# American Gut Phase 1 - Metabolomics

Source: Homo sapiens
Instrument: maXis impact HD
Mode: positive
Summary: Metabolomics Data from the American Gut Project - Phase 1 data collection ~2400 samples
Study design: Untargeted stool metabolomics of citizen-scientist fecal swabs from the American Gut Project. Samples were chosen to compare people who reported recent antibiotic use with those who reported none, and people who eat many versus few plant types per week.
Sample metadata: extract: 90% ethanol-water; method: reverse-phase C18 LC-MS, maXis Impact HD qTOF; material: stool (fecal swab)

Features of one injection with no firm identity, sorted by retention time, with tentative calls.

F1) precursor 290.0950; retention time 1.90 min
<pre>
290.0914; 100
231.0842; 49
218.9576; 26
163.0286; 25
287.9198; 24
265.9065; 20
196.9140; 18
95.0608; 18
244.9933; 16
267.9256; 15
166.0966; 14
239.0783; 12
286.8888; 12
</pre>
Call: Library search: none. Formula: undetermined. Small ions: 166.0966 C8H12N3O+, 95.0608 C5H7N2+.

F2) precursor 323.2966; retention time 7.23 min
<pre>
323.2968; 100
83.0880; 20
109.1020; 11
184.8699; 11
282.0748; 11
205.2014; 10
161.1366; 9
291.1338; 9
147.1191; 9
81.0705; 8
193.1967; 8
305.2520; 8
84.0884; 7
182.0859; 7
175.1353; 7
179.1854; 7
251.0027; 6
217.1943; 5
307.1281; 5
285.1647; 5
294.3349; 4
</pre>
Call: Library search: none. Formula: undetermined. Small ions: 109.1020 C8H13+, 81.0705 C6H9+.

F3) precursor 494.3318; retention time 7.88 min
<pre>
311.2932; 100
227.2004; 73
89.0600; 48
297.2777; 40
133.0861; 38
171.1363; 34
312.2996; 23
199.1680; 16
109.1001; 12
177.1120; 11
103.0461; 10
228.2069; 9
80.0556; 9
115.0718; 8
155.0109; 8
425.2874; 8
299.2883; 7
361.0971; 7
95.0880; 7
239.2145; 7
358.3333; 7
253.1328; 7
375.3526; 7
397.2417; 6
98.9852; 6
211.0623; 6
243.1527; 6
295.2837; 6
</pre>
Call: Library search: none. Formula: undetermined. Small ions: 109.1001 C8H13+, 89.0600 C4H9O2+. Commonly read as 89.0600 (polyethylene glycol unit), though other structures fit.

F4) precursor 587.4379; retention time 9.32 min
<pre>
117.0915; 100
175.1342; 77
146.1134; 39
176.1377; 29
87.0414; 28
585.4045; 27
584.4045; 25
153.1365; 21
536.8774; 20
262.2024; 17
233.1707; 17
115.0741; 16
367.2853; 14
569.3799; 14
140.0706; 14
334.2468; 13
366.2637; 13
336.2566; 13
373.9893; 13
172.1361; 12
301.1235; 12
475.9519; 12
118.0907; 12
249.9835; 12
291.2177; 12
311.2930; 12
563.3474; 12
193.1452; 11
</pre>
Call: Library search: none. Formula: undetermined. Small ions: 140.0706 C7H10NO2+, 117.0915 C6H13O2+.
